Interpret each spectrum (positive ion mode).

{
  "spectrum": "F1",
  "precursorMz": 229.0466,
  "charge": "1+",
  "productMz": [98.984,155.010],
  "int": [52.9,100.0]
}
Likely formula C6H13O7P ([M+H]+, ion C6H14O7P+). tR 6.7 min.
Ranked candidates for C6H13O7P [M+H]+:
- O=P1(OC(CO)CO)OCC(O)CO1 0.22
- O=P1(OCC(O)CO)OCC(O)CO1 0.07
- not listed 0.71
Fragment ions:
- 155.010: C3H8O5P+ (C3H6O2 lost)
- 98.984: H4O4P+ (C6H10O3 lost)

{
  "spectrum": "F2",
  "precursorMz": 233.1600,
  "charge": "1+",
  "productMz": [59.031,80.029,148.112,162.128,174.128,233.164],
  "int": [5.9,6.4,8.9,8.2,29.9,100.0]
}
Unassigned. tR 8.6 min.

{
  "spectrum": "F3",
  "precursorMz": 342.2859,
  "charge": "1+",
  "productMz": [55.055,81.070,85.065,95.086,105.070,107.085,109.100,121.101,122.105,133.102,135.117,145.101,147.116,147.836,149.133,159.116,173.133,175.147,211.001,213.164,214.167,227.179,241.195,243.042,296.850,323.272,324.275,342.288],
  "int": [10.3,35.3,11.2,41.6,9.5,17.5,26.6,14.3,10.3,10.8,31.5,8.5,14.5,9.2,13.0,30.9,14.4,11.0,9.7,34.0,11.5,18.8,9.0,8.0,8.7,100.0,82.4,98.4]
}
Best ion formula, uncertain: C24H37O+. The selected precursor is its M+1 isotope peak. tR 6.6 min.

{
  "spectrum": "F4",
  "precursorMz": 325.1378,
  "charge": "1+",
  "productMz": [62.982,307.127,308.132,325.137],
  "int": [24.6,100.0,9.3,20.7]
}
Neutral losses: H2O to 307.127. Candidate ion formulas, none certain: C15H21N2O6+ (51% of fragment height). Top candidate: [M+H]+ of C15H20N2O6. tR 4.0 min.

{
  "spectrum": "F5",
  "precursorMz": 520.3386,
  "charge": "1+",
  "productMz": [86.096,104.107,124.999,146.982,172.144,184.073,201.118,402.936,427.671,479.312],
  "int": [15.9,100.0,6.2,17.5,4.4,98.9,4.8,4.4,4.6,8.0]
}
Likely formula C26H50NO7P ([M+H]+, ion C26H51NO7P+). tR 6.1 min.
Fragment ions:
- 479.312: C24H48O7P+ (C2H3N lost)
- 184.073: C5H15NO4P+
- 124.999: C2H6O4P+
- 104.107: C5H14NO+
- 86.096: C5H12N+

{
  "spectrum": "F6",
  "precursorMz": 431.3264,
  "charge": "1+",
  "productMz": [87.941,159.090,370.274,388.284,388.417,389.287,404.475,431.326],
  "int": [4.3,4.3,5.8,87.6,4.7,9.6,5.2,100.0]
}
Candidate ion formulas, none certain: C26H43N2O3+ (50% of fragment height). tR 3.8 min.

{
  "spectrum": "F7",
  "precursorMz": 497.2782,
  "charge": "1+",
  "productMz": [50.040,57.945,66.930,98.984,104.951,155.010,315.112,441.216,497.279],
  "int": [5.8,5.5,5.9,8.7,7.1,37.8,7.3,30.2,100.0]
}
Best ion formula, uncertain: C24H41N4O5S+. This scan alone may not settle the call. tR 7.9 min.

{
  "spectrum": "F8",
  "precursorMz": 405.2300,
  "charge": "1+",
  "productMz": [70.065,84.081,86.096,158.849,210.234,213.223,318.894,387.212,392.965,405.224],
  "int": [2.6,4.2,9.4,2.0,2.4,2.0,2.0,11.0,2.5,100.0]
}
Low-mass fragments fit 86.096 C5H12N+, 84.081 C5H10N+, 70.065 C4H8N+. Possible markers: 86.096 (leucine or isoleucine immonium), 84.081 (lysine or pipecolate immonium), 70.065 (proline immonium). tR 2.8 min.

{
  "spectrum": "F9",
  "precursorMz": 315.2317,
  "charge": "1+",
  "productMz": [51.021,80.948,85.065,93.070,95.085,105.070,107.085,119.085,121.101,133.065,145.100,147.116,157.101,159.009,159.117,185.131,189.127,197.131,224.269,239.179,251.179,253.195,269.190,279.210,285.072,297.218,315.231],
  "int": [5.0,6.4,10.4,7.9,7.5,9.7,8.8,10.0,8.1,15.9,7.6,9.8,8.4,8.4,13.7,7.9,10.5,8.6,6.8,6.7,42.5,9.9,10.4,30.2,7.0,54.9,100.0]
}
Composition C21H31O2+; not identified further. Likely class: Steroids and steroid derivatives. tR 3.6 min.
Ranked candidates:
- 7-Dehydropregnenolone, CC(=O)C1CCC2C3=CC=C4CC(O)CCC4(C)C3CCC12C as [M+H]+ 0.23
- Alfaxalone, CC(=O)C1CCC2C3CCC4CC(O)CCC4(C)C3C(=O)CC12C as [M+H-H2O]+ 0.14
- 7alpha-hydroxypregnenolone, CC(=O)C1CCC2C3C(O)C=C4CC(O)CCC4(C)C3CCC12C as [M+H-H2O]+ 0.03
- not listed 0.60
Fragment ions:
- 315.231: C21H31O2+ (precursor)
- 279.210: C21H27+ (2 H2O lost)
- 269.190: C19H25O+ (C2H6O lost)
- 253.195: C19H25+ (C2H6O2 lost)
- 251.179: C19H23+ (C2H8O2 lost)
- 239.179: C18H23+ (C3H8O2 lost)
- 189.127: C13H17O+ (C8H14O lost)
- 185.131: C14H17+ (C7H14O2 lost)
- 159.117: C12H15+ (C9H16O2 lost)
- 157.101: C12H13+ (C9H18O2 lost)
- 147.116: C11H15+ (C10H16O2 lost)
- 145.100: C11H13+ (C10H18O2 lost)
- 133.065: C9H9O+ (C12H22O lost)
- 121.101: C9H13+ (C12H18O2 lost)
- 119.085: C9H11+ (C12H20O2 lost)
- 107.085: C8H11+
- 105.070: C8H9+
- 95.085: C7H11+
- 93.070: C7H9+
- 85.065: C5H9O+

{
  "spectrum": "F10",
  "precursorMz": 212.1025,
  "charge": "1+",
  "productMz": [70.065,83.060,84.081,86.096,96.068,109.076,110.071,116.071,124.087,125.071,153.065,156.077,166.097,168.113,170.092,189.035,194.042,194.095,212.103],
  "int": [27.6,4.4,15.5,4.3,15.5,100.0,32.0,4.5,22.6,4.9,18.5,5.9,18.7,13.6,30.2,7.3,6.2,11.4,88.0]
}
[M+H]+ of C9H13N3O3; best candidate, uncertain: N-Acetyl-3-methylhistidine, CC(=O)NC(Cc1cncn1C)C(=O)O. Likely class: Carboxylic acids and derivatives. tR 0.3 min.
Ranked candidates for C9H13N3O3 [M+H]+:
- N-Acetyl-3-methylhistidine, CC(=O)NC(Cc1cncn1C)C(=O)O 0.67
- N-Acetyl-1-methyl-histidine, CC(=O)NC(Cc1cn(C)cn1)C(=O)O 0.07
- not listed 0.26
Fragment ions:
- 212.103: C9H14N3O3+ (precursor)
- 170.092: C7H12N3O2+ (C2H2O lost)
- 168.113: C8H14N3O+ (CO2 lost)
- 166.097: C8H12N3O+ (CH2O2 lost)
- 156.077: C6H10N3O2+ (C3H4O lost)
- 153.065: C7H9N2O2+ (C2H5NO lost)
- 125.071: C6H9N2O+ (C3H5NO2 lost)
- 124.087: C6H10N3+ (C3H4O3 lost)
- 116.071: C5H10NO2+ (C4H4N2O lost)
- 110.071: C5H8N3+ (C4H6O3 lost)
- 109.076: C6H9N2+ (C3H5NO3 lost)
- 86.096: C5H12N+ (C4H2N2O3 lost)
- 84.081: C5H10N+ (C4H4N2O3 lost)
- 83.060: C4H7N2+ (C5H7NO3 lost)
- 70.065: C4H8N+ (C5H6N2O3 lost)

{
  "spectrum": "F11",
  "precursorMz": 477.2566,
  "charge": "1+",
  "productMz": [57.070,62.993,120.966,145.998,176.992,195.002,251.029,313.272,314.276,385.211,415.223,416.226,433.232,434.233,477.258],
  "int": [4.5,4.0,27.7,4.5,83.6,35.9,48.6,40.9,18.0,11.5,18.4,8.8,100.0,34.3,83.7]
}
Tentatively the lipid LPG O-15:1 (C21H43O8P, [M+Na]+). This scan alone may not settle the call. tR 6.2 min.
Fragment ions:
- 477.258: C21H43NaO8P+ (precursor)
- 433.232: C19H39NaO7P+ (C2H4O lost)
- 385.211: C18H35NaO5P+ (C3H8O3 lost)
- 313.272: C19H37O3+ (C2H6NaO5P lost)
- 251.029: C6H13NaO7P+
- 195.002: C3H9NaO6P+
- 176.992: C3H7NaO5P+
- 57.070: C4H9+

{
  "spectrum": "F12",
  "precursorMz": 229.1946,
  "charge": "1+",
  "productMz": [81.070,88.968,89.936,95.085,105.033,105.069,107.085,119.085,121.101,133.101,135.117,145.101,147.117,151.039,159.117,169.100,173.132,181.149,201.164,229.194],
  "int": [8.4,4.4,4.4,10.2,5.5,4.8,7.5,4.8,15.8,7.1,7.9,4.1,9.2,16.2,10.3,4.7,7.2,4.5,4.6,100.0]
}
Composition C17H25+; not identified further. tR 5.8 min.
Fragment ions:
- 229.194: C17H25+ (precursor)
- 201.164: C15H21+ (C2H4 lost)
- 173.132: C13H17+ (C4H8 lost)
- 159.117: C12H15+ (C5H10 lost)
- 147.117: C11H15+ (C6H10 lost)
- 145.101: C11H13+ (C6H12 lost)
- 135.117: C10H15+ (C7H10 lost)
- 133.101: C10H13+ (C7H12 lost)
- 121.101: C9H13+ (C8H12 lost)
- 119.085: C9H11+ (C8H14 lost)
- 107.085: C8H11+ (C9H14 lost)
- 105.069: C8H9+ (C9H16 lost)
- 95.085: C7H11+ (C10H14 lost)
- 81.070: C6H9+ (C11H16 lost)

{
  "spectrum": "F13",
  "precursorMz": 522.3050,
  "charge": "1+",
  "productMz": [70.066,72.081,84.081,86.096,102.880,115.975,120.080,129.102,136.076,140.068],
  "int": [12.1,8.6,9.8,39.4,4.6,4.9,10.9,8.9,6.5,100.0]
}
Low-mass fragments fit 136.076 C8H10NO+, 129.102 C6H13N2O+, 120.080 C8H10N+, 86.096 C5H12N+, 84.081 C5H10N+, 72.081 C4H10N+, 70.066 C4H8N+. Possible markers: 86.096 (leucine or isoleucine immonium). tR 3.0 min.

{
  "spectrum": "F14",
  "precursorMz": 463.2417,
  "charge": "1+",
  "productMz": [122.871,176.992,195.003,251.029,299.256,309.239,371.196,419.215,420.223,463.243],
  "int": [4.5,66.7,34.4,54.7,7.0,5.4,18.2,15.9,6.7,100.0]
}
Tentatively the lipid LPG O-14:1 (C20H41O8P, [M+Na]+). tR 5.9 min.
Fragment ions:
- 463.243: C20H41NaO8P+ (precursor)
- 419.215: C18H37NaO7P+ (C2H4O lost)
- 309.239: C17H34NaO3+ (C3H7O5P lost)
- 251.029: C6H13NaO7P+
- 195.003: C3H9NaO6P+
- 176.992: C3H7NaO5P+

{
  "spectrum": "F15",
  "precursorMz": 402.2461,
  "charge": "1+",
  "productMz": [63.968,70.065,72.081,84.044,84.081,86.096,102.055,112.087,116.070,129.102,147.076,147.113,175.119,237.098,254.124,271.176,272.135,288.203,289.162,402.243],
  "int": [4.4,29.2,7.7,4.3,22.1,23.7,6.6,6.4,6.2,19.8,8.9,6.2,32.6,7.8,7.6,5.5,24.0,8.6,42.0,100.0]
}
Best ion formula, uncertain: C16H32N7O5+. tR 0.4 min.
Fragment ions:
- 402.243: C16H32N7O5+ (precursor)
- 289.162: C10H21N6O4+ (C6H11NO lost)
- 288.203: C12H26N5O3+ (C4H6N2O2 lost)
- 272.135: C10H18N5O4+ (C6H14N2O lost)
- 271.176: C12H23N4O3+ (C4H9N3O2 lost)
- 254.124: C10H16N5O3+ (C6H16N2O2 lost)
- 237.098: C12H15NO4+•
- 175.119: C6H15N4O2+
- 147.113: C6H15N2O2+
- 147.076: C5H11N2O3+
- 129.102: C6H13N2O+
- 116.070: C5H10NO2+
- 112.087: C5H10N3+
- 102.055: C4H8NO2+
- 86.096: C5H12N+
- 84.081: C5H10N+
- 84.044: C4H6NO+
- 72.081: C4H10N+
- 70.065: C4H8N+

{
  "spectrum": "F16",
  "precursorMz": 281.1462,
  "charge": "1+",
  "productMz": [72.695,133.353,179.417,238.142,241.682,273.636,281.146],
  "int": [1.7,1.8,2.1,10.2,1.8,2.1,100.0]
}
Likely formula C12H22N2O4 ([M+Na]+, ion C12H22N2NaO4+). This scan alone may not settle the call. tR 4.9 min.
Ranked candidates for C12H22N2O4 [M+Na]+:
- Lorbamate, CCCC(C)(COC(N)=O)COC(=O)NC1CC1 0.26
- not listed 0.74
Fragment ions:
- 281.146: C12H22N2NaO4+ (precursor)
- 238.142: C11H21NNaO3+ (HNCO lost)

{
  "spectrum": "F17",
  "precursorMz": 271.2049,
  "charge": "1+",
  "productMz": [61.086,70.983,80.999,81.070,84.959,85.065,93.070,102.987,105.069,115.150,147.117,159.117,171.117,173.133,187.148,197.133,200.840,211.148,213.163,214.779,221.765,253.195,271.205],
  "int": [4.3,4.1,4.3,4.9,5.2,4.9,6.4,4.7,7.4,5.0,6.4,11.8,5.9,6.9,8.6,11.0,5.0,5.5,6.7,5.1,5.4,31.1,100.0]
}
[M+H-H2O]+ of C19H28O2; best candidate, uncertain: androstanedione, CC12CCC3C(CCC4CC(=O)CCC43C)C1CCC2=O. tR 4.1 min.
Ranked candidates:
- androstanedione, CC12CCC3C(CCC4CC(=O)CCC43C)C1CCC2=O as [M+H-H2O]+ 0.60
- CC1=CC2=CCC3C(CCC4(C)C(=O)CCC34)C2CC1 as [M+H]+ 0.09
- CC12CCC3C(=CC=C4CCCCC43C)C1CCC2=O as [M+H]+ 0.08
- CC12CCC3C(CCC4CC(=O)CCC43C)C1CC(=O)C2 as [M+H-H2O]+ 0.04
- not listed 0.19
Fragment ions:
- 271.205: C19H27O+ (precursor)
- 253.195: C19H25+ (H2O lost)
- 213.163: C16H21+ (C3H6O lost)
- 211.148: C16H19+ (C3H8O lost)
- 187.148: C14H19+ (C5H8O lost)
- 173.133: C13H17+ (C6H10O lost)
- 171.117: C13H15+ (C6H12O lost)
- 159.117: C12H15+ (C7H12O lost)
- 147.117: C11H15+ (C8H12O lost)
- 105.069: C8H9+ (C11H18O lost)
- 93.070: C7H9+ (C12H18O lost)
- 85.065: C5H9O+ (C14H18 lost)
- 81.070: C6H9+ (C13H18O lost)

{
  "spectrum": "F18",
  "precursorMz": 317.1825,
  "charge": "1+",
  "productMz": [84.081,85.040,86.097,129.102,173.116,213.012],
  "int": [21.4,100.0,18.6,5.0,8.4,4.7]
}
Low-mass fragments fit 129.102 C6H13N2O+, 86.097 C5H12N+, 85.040 C3H5N2O+, 84.081 C5H10N+. Possible markers: 86.097 (leucine or isoleucine immonium), 84.081 (lysine or pipecolate immonium). tR 2.3 min.

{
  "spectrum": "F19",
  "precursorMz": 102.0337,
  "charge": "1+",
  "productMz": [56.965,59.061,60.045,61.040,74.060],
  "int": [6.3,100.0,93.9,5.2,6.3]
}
No annotation. tR 8.2 min.

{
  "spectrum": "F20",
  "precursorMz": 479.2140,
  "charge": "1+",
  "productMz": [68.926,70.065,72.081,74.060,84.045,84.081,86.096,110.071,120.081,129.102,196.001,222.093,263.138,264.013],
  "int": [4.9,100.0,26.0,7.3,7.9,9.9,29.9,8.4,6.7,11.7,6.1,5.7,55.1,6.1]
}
Low-mass fragments fit 129.102 C6H13N2O+, 110.071 C5H8N3+, 86.096 C5H12N+, 84.081 C5H10N+, 84.045 C4H6NO+, 74.060 C3H8NO+, 72.081 C4H10N+, 70.065 C4H8N+. Possible markers: 86.096 (leucine or isoleucine immonium), 70.065 (proline immonium). tR 2.5 min.

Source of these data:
Source: Rattus
Instrument: Q Exactive
Preparation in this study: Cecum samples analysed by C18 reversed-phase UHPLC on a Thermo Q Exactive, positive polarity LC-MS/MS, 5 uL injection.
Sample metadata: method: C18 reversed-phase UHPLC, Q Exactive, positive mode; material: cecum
Project: SEED - Rat Cecum
Tags: SEED, CMI, rat, cecum
